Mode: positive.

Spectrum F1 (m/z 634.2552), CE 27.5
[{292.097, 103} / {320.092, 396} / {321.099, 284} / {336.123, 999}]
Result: Ion formula probably C37H36N3O7+.
Peak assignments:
- 336.123: C20H18NO4+
- 321.099: C19H15NO4+•
- 320.092: C19H14NO4+
- 292.097: C18H14NO3+

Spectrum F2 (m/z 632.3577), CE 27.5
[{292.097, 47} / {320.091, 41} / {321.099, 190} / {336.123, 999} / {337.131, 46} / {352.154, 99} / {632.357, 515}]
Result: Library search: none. Formula candidates: C38H50NO7+ 0.56. If right, neutral C38H49NO7, [M+H]+. If C38H50NO7+: fragment formulas: 352.154 C21H22NO4+, 336.123 C20H18NO4+, 320.091 C19H14NO4+, 292.097 C18H14NO3+.

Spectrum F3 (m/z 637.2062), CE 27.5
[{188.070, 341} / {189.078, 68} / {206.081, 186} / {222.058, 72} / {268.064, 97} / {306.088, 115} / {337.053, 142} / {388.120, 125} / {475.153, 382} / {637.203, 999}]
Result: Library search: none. No formula scored well. Precursor loses C6H10O5 to 475.153.

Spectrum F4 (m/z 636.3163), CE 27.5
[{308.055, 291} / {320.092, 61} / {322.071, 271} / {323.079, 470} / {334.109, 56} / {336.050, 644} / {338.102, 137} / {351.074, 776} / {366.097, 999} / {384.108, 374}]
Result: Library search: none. Formula candidates: C36H46NO9+ 0.45.

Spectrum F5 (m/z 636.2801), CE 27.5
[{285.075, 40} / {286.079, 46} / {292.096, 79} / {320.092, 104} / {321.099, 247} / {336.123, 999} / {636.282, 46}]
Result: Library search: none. Formula candidates: C35H42NO10+ 0.52. If C35H42NO10+: peaks explained: 336.123 C20H18NO4+, 320.092 C19H14NO4+, 292.096 C18H14NO3+, 285.075 C16H13O5+.

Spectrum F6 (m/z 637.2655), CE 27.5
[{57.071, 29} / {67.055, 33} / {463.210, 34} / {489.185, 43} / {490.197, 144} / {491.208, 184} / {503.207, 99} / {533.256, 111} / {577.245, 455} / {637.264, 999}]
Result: Ion C36H37N4O7+, likely [M+H]+ of C36H36N4O7; structure open.
Peak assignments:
- 637.264: precursor
- 577.245: C34H33N4O5+ loss of C2H4O2
- 491.208: C30H27N4O3+
- 490.197: C27H28N3O6+
- 67.055: C5H7+
- 57.071: C4H9+

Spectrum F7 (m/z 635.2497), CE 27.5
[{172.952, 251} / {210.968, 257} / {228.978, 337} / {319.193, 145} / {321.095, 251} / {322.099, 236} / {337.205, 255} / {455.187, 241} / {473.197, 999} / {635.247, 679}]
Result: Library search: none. No formula scored well. Precursor loses C6H10O5 to 473.197, C6H12O6 to 455.187.

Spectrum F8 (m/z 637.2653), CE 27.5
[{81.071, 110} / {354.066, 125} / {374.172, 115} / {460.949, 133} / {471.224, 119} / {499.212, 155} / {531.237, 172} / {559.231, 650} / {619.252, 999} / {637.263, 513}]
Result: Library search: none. Formula candidates: C35H41O11+ 0.87. If right, neutral C35H40O11, [M+H]+. If C35H41O11+: fragments: 619.252 C35H39O10+, 559.231 C33H35O8+, 531.237 C32H35O7+, 499.212 C31H31O6+, 471.224 C23H35O10+, 81.071 C6H9+.

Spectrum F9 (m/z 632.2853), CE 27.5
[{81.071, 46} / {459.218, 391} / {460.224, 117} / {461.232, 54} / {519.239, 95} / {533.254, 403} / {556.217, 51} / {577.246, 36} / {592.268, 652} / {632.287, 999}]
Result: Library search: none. Formula candidates: C36H42NO9+ 0.48. Small ions: 81.071 C6H9+.

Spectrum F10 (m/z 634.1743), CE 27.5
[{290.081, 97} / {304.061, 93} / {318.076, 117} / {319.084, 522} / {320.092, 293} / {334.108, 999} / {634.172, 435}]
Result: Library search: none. Formula candidates: C22H37NO18P+ 0.47; C27H33NNaO15+ 0.43.

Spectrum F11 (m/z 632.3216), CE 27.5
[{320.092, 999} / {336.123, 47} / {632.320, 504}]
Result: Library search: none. Formula candidates: C37H46NO8+ 0.75. If right, neutral C37H45NO8, [M+H]+. If C37H46NO8+: fragment formulas: 336.123 C20H18NO4+, 320.092 C19H14NO4+.

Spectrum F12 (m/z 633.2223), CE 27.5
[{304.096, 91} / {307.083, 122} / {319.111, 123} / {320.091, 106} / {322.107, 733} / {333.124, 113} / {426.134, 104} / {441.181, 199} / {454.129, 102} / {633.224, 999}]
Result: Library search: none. Formula candidates: C37H33N2O8+ 0.14.

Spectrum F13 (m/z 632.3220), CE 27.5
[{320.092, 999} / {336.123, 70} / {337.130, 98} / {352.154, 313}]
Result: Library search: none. Formula candidates: C37H46NO8+ 0.48.

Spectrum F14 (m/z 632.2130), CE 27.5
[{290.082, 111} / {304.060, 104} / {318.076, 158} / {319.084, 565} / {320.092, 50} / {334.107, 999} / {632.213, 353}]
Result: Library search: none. Formula candidates: C34H34NO11+ 0.56. If C34H34NO11+: assigned ions: 334.107 C20H16NO4+, 320.092 C19H14NO4+, 318.076 C19H12NO4+, 304.060 C18H10NO4+, 290.082 C18H12NO3+.

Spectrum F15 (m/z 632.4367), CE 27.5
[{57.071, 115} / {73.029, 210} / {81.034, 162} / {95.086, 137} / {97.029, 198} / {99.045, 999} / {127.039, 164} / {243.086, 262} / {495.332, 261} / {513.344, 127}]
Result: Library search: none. No formula scored well. Small ions: 127.039 C6H7O3+, 99.045 C5H7O2+, 97.029 C5H5O2+, 95.086 C7H11+.

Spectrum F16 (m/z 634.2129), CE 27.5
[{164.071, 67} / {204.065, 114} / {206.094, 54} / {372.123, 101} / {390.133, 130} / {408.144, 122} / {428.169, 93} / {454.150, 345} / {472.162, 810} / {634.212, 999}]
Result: Ion formula probably C30H36NO14+.
Peak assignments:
- 634.212: precursor
- 472.162: C24H26NO9+
- 454.150: C24H24NO8+
- 428.169: C20H28O10+•
- 408.144: C23H22NO6+
- 390.133: C23H20NO5+
- 204.065: C11H10NO3+
- 164.071: C9H10NO2+

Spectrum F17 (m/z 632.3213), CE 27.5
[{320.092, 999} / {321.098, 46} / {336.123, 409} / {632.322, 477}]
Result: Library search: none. Formula candidates: C37H46NO8+ 0.52. If right, neutral C37H45NO8, [M+H]+. If C37H46NO8+: assigned ions: 336.123 C20H18NO4+, 321.098 C16H17O7+, 320.092 C19H14NO4+.

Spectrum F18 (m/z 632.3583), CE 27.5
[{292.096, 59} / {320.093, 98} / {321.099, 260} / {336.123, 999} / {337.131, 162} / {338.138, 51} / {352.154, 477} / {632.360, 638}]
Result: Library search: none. Formula candidates: C38H50NO7+ 0.49.

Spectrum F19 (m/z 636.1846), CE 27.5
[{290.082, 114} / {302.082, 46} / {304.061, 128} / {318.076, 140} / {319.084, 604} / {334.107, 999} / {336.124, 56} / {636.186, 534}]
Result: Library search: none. Formula candidates: C34H31NNaO10+ 0.12.

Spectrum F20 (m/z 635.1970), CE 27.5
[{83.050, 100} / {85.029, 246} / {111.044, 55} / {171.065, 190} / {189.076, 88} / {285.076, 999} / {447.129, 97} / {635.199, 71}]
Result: [M+H]+ of C30H34O15; a weak lead is Linarin 4'''-acetate, COc1ccc(-c2cc(=O)c3c(O)cc(OC4OC(COC5OC(C)C(OC(C)=O)C(O)C5O)C(O)C(O)C4O)cc3o2)cc1 or something close to it.
Candidates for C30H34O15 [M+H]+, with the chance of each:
- Linarin 4'''-acetate, COc1ccc(-c2cc(=O)c3c(O)cc(OC4OC(COC5OC(C)C(OC(C)=O)C(O)C5O)C(O)C(O)C4O)cc3o2)cc1 0.12
- other 0.88
Peak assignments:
- 635.199: precursor
- 447.129: C22H23O10+
- 285.076: C16H13O5+
- 189.076: C8H13O5+
- 171.065: C8H11O4+
- 111.044: C6H7O2+
- 85.029: C4H5O2+
- 83.050: C5H7O+

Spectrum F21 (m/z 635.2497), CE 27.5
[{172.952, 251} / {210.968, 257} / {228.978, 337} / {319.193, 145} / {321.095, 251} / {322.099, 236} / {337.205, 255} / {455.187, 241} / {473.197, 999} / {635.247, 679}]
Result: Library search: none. No formula scored well. Precursor loses C6H10O5 to 473.197, C6H12O6 to 455.187.

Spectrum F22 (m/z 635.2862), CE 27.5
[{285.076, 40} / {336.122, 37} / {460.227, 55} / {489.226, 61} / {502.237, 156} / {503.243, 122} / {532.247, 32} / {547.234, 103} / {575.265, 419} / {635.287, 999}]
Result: Ion C37H39N4O6+, likely [M+H]+ of C37H38N4O6; structure open.
Candidates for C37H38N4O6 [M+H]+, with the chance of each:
- C=Cc1c(C)c2cc3[nH]c(cc4nc(c(CC(=O)OC)c5nc(cc1[nH]2)C(C)=C5C(=O)OC)C(CCC(=O)OC)=C4C)c(C)c3C=C 0.38
- other 0.62
Peak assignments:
- 635.287: precursor
- 575.265: C35H35N4O4+ loss of C2H4O2
- 547.234: C33H31N4O4+ loss of C4H8O2
- 460.227: C32H30NO2+

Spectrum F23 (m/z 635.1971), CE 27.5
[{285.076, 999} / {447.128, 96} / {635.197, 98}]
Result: [M+H]+ of C30H34O15; a weak lead is Linarin 4'''-acetate, COc1ccc(-c2cc(=O)c3c(O)cc(OC4OC(COC5OC(C)C(OC(C)=O)C(O)C5O)C(O)C(O)C4O)cc3o2)cc1 or something close to it.
Candidates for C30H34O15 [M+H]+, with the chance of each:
- Linarin 4'''-acetate, COc1ccc(-c2cc(=O)c3c(O)cc(OC4OC(COC5OC(C)C(OC(C)=O)C(O)C5O)C(O)C(O)C4O)cc3o2)cc1 0.12
- other 0.88
Peak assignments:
- 635.197: precursor
- 447.128: C22H23O10+
- 285.076: C16H13O5+

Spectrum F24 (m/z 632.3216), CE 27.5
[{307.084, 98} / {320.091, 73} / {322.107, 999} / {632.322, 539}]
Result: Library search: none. Formula candidates: C37H46NO8+ 0.47.

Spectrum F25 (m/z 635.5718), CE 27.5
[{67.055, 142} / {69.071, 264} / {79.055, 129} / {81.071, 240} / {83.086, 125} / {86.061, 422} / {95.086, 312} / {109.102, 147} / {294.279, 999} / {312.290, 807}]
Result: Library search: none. Formula candidates: C39H75N2O4+ 0.46. Small ions: 109.102 C8H13+, 95.086 C7H11+, 86.061 C4H8NO+, 83.086 C6H11+, 79.055 C6H7+.

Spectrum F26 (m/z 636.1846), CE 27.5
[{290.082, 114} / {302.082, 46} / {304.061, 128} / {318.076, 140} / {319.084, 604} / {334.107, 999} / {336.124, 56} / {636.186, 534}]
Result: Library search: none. Formula candidates: C34H31NNaO10+ 0.12.

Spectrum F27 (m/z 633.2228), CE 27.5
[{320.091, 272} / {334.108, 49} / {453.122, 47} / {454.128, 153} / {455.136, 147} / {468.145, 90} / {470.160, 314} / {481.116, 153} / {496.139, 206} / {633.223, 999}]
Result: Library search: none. Formula candidates: C37H33N2O8+ 0.20.

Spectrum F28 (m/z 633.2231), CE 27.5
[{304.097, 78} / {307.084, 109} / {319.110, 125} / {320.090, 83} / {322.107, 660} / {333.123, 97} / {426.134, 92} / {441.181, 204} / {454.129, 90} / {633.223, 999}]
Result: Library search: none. Formula candidates: C37H33N2O8+ 0.13.

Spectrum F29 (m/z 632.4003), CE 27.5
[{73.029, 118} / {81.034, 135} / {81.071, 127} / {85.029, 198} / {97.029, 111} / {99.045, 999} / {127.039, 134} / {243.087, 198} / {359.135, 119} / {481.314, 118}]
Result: Ion formula probably C32H58NO11+.
Peak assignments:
- 359.135: C16H23O9+
- 243.087: C11H15O6+
- 127.039: C6H7O3+
- 99.045: C5H7O2+
- 97.029: C5H5O2+
- 85.029: C4H5O2+
- 81.071: C6H9+
- 81.034: C5H5O+
- 73.029: C3H5O2+

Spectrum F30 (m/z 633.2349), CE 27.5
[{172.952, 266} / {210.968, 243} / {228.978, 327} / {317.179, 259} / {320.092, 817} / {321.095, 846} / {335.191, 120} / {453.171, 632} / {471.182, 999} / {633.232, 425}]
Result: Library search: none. No formula scored well. Precursor loses C6H10O5 to 471.182, C6H12O6 to 453.171.

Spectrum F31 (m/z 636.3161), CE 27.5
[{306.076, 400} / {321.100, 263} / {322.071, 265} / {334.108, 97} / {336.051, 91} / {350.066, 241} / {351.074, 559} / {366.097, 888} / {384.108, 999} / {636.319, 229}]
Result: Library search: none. Formula candidates: C36H46NO9+ 0.36.

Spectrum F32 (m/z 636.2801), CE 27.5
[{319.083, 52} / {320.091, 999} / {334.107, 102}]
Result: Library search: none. Formula candidates: C35H42NO10+ 0.40.

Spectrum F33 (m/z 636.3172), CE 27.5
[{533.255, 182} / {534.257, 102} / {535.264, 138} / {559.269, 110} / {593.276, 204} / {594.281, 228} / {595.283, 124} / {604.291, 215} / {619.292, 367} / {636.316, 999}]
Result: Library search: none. No formula scored well. Precursor loses NH3 to 619.292, CH4O to 604.291.

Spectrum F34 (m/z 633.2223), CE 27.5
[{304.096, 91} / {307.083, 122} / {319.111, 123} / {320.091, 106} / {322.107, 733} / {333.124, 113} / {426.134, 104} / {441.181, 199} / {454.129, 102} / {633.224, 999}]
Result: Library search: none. Formula candidates: C37H33N2O8+ 0.14.

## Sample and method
Study organism: Coptis chinensis
Acquired on: Q Exactive
Title: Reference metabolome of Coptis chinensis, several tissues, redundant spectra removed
